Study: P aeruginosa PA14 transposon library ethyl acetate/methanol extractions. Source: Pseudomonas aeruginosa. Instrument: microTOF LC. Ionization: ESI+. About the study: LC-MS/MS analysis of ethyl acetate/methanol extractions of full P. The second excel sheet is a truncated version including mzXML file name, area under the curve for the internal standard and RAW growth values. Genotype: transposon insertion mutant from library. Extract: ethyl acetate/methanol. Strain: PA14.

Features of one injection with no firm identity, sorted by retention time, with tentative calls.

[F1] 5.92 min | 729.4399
mz=109.0996 | int=75
mz=211.1413 | int=126
mz=212.1269 | int=77
mz=239.1607 | int=203 | id=C12H24NaO3+
mz=240.1799 | int=93
mz=247.2347 | int=113
mz=315.1078 | int=924
mz=315.2245 | int=80
mz=316.1072 | int=167
mz=333.1119 | int=185
mz=357.8573 | int=80
mz=385.2176 | int=93
mz=395.2778 | int=131
mz=409.1700 | int=82
mz=437.3255 | int=682
mz=438.3316 | int=170
mz=439.3248 | int=88 | id=C22H47O8+
mz=503.2425 | int=80 | id=C22H40NaO11+
mz=531.2695 | int=314
mz=583.3829 | int=121
mz=584.3951 | int=190
mz=729.4417 | int=999 | id=C36H66NaO13+ precursor
Result: Likely formula C36H66O13 ([M+Na]+, ion C36H66NaO13+). A better scan would help confirm this.
Chance of each structure for C36H66O13 [M+Na]+: CCCCCCCCCCCC(CC(=O)OC(CCCCCCC)CC(=O)O)OC1OC(C)C(O)C(O)C1OC1OC(C)C(O)C(O)C1O (in silico) 0.14; other 0.86

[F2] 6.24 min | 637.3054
mz=83.0489 | int=67 | id=C5H7O+
mz=147.1129 | int=158
mz=159.0751 | int=58
mz=175.0159 | int=91
mz=181.0244 | int=60 | id=C5H10O5P+
mz=189.1580 | int=58
mz=227.0482 | int=79
mz=239.0481 | int=99
mz=337.0228 | int=595
mz=338.0269 | int=93
mz=351.1722 | int=58
mz=393.0863 | int=554 | id=C15H23O8P2+
mz=394.0779 | int=108
mz=395.0892 | int=55
mz=460.2739 | int=63
mz=469.1118 | int=161 | id=C21H27O8P2+
mz=525.1826 | int=332 | id=C25H35O8P2+
mz=526.1730 | int=86
mz=527.1851 | int=75
mz=581.2415 | int=999 | id=C29H43O8P2+ (loss of C4H8)
mz=582.2462 | int=314
mz=637.3055 | int=170 | id=C33H51O8P2+ precursor
Result: Tentative composition C33H51O8P2+.
Chance of each structure for C33H50O8P2 [M+H]+: CC(C)(C)c1ccc(OP2(=O)OCC3(CO2)COP(=O)(Oc2ccc(C(C)(C)C)cc2C(C)(C)C)OC3)c(C(C)(C)C)c1 0.47; other 0.53

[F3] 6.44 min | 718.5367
mz=83.0857 | int=46 | id=C6H11+
mz=95.0858 | int=60 | id=C7H11+
mz=109.0995 | int=72 | id=C8H13+
mz=121.1024 | int=65 | id=C9H13+
mz=239.2351 | int=104 | id=C16H31O+
mz=265.2526 | int=96 | id=C18H33O+
mz=282.2775 | int=97 | id=C18H36NO+
mz=313.2738 | int=54 | id=C19H37O3+
mz=340.2927 | int=52
mz=406.3253 | int=52
mz=575.5034 | int=95 | id=C37H67O4+
mz=576.4967 | int=42
mz=577.5182 | int=999 | id=C37H69O4+
mz=578.5170 | int=370 | id=C36H68NO4+
mz=579.5258 | int=133
Result: Likely formula C39H76NO8P ([M+H]+, ion C39H77NO8P+). Class: Glycerophospholipids. A better scan would help confirm this.

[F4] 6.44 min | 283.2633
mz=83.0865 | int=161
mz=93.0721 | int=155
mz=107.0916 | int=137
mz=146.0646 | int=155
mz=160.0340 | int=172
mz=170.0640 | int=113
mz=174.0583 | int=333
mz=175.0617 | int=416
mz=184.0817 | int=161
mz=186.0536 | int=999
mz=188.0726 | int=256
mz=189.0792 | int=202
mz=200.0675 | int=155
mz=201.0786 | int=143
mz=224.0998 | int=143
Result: Tentative composition C18H35O2+. A better scan would help confirm this. Much of the strong signal is not assigned to this ion.

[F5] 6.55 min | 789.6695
mz=360.3229 | int=274
mz=361.3303 | int=68 | id=C21H45O4+
mz=362.3323 | int=46
mz=406.3277 | int=999
mz=407.3340 | int=195
Result: Tentative composition C46H90N2NaO6+.

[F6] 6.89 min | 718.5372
mz=97.1058 | int=48
mz=107.0853 | int=52 | id=C8H11+
mz=109.1047 | int=65
mz=135.1160 | int=47 | id=C10H15+
mz=239.2399 | int=113
mz=247.2426 | int=43 | id=C18H31+
mz=265.2561 | int=137
mz=280.2531 | int=59
mz=282.2860 | int=115
mz=308.3039 | int=68
mz=313.2747 | int=57 | id=C19H37O3+
mz=339.2864 | int=153 | id=C21H39O3+
mz=575.5048 | int=327 | id=C37H67O4+
mz=577.5150 | int=999 | id=C37H69O4+
mz=578.5239 | int=226 | id=C33H73NO4P+
mz=579.5407 | int=54 | id=C37H71O4+
Result: Likely formula C39H76NO8P ([M+H]+, ion C39H77NO8P+). Class: Glycerophospholipids. A better scan would help confirm this.

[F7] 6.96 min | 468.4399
mz=88.0567 | int=59
mz=102.0927 | int=81 | id=C5H12NO+
mz=128.1044 | int=100
mz=184.8877 | int=95
mz=298.1788 | int=51
mz=311.2963 | int=559 | id=C20H39O2+
mz=312.3029 | int=194
mz=324.3644 | int=54 | id=C22H46N+
mz=328.3352 | int=95
mz=329.3242 | int=113
mz=368.3513 | int=999 | id=C23H46NO2+
mz=369.3631 | int=219
mz=370.3566 | int=73
mz=425.2872 | int=154
mz=427.2767 | int=54
mz=427.4348 | int=65
mz=443.3009 | int=70
mz=465.3774 | int=78
mz=466.1553 | int=59
mz=466.5332 | int=62
mz=468.4392 | int=319 | id=C29H58NO3+ precursor
Result: Tentatively CCCCCCCCCCCCCCCCCC(=O)OCCN1C(C)(C)CC(O)CC1(C)C or a related isomer (C29H57NO3, [M+H]+). Class: Fatty Acyls. A better scan would help confirm this.
Chance of each structure for C29H57NO3 [M+H]+: CCCCCCCCCCCCCCCCCC(=O)OCCN1C(C)(C)CC(O)CC1(C)C 0.69; other 0.31

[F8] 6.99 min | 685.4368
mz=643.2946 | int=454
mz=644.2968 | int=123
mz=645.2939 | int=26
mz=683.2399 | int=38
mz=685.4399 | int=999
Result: Composition C42H63NaO4P+; not identified further. This ion alone may not settle the call.

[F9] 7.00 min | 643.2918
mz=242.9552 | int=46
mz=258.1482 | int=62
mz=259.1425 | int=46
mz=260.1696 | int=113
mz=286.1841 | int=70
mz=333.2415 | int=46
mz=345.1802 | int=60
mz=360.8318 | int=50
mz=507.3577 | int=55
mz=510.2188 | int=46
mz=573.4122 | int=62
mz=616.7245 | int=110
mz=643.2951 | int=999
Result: Tentative composition C33H50NaO7P2+. This ion alone may not settle the call.

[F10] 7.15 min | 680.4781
mz=119.0919 | int=120
mz=120.0677 | int=101
mz=251.0480 | int=93
mz=260.2300 | int=124
mz=363.1464 | int=89
mz=383.1515 | int=197
mz=435.2705 | int=89
mz=439.1985 | int=507 | id=C26H32O4P+
mz=440.2139 | int=252
mz=495.2580 | int=685
mz=496.2681 | int=271
mz=497.2701 | int=85
mz=498.2873 | int=77
mz=502.8284 | int=108
mz=551.3318 | int=999 | id=C34H48O4P+
mz=607.3947 | int=554 | id=C38H56O4P+ (loss of C4H11N)
mz=608.3845 | int=403 | id=C37H55NO4P+ (loss of C5H12)
mz=631.4023 | int=143
mz=632.4118 | int=93
mz=663.4520 | int=190 | id=C42H64O4P+ (loss of NH3)
mz=677.3882 | int=74
mz=678.5718 | int=108
Result: Tentative composition C42H67NO4P+. Class: Organic phosphoric acids and derivatives.

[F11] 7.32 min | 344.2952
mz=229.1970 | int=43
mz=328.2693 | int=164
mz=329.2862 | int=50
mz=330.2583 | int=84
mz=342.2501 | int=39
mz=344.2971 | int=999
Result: Tentative composition C23H38NO+. A better scan would help confirm this.

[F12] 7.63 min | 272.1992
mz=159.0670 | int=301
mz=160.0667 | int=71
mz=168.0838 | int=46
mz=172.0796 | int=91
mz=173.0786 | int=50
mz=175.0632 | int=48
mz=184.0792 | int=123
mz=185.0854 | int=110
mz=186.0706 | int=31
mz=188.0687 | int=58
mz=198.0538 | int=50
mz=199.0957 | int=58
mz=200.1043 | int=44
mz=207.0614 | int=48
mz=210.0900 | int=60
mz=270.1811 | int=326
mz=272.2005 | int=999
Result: Tentative composition C18H26NO+. A better scan would help confirm this.

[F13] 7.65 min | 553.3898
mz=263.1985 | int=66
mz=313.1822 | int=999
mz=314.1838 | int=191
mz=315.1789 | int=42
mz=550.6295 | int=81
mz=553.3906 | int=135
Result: Likely formula C30H58O5S ([M+Na]+, ion C30H58NaO5S+).
Chance of each structure for C30H58O5S [M+Na]+: Didodecyl 3,3'-sulphinylbispropionate, CCCCCCCCCCCCOC(=O)CC[S+]([O-])CCC(=O)OCCCCCCCCCCCC 0.37; other 0.63

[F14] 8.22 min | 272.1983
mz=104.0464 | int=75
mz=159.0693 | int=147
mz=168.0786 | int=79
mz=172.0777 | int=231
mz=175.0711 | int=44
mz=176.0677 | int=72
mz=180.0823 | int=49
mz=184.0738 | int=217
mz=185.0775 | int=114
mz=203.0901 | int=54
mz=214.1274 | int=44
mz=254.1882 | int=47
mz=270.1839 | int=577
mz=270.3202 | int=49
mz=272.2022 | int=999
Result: Probably not a sample metabolite as such: magnesium adduct ion, MgC13H27N3Na+. A better scan would help confirm this.

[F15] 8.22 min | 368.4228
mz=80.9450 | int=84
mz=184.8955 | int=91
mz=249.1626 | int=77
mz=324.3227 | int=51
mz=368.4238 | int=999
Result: Tentative composition C25H54N+. A better scan would help confirm this.

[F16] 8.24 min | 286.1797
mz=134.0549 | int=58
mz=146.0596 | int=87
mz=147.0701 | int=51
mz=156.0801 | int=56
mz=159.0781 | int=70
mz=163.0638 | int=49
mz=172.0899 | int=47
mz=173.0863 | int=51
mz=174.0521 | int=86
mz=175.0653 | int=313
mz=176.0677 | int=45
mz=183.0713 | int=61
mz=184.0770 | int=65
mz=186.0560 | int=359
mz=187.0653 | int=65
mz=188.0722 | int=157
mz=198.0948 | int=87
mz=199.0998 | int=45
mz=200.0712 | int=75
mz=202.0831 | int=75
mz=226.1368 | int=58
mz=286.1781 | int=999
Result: Likely formula C18H23NO2 ([M+H]+, ion C18H24NO2+).

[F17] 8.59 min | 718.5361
mz=71.0866 | int=210 | id=C5H11+
mz=81.0713 | int=101 | id=C6H9+
mz=95.0875 | int=207
mz=97.0993 | int=95 | id=C7H13+
mz=135.1157 | int=90 | id=C10H15+
mz=149.1234 | int=76
mz=151.1540 | int=109
mz=203.1720 | int=104
mz=239.2367 | int=145 | id=C16H31O+
mz=265.2512 | int=243 | id=C18H33O+
mz=295.2595 | int=90
mz=308.2890 | int=148
mz=309.3083 | int=84
mz=314.2831 | int=76 | id=C22H36N+
mz=339.2834 | int=162
mz=469.8276 | int=90
mz=492.9433 | int=76
mz=575.5015 | int=333
mz=576.4978 | int=131 | id=C36H66NO4+
mz=577.5103 | int=999
mz=578.5248 | int=336 | id=C33H73NO4P+
mz=714.9270 | int=78
Result: Likely formula C39H76NO8P ([M+H]+, ion C39H77NO8P+). Class: Glycerophospholipids.
